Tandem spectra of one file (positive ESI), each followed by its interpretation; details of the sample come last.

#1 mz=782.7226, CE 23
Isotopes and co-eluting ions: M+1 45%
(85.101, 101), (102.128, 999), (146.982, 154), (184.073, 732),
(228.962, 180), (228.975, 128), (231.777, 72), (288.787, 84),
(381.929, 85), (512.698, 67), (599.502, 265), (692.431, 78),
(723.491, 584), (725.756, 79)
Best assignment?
Unknown. tR 9.9 min.

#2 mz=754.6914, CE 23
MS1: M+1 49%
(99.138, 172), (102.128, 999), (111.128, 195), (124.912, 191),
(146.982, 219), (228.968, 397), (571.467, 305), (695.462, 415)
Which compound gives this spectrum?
The ion is C46H92NO6+. tR 9.9 min.

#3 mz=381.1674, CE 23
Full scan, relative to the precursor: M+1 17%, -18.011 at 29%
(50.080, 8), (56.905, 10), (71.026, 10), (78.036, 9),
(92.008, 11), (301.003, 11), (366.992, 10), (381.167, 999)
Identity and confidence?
Tentative composition C21H26NaO5+. This ion alone may not settle the call. tR 9.9 min.

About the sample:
Source: Homo sapiens
MS platform: Thermo Orbitrap Exploris 240
Preparation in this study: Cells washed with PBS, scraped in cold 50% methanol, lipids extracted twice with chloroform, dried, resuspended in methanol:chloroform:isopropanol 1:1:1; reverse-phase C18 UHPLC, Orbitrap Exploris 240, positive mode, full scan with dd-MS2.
Time: 72 hours post infection
Treatment: mock infection
Strain: HFF-hTERT fibroblasts
Material: cultured fibroblast cells
Run details: infection status: Uninfected
Data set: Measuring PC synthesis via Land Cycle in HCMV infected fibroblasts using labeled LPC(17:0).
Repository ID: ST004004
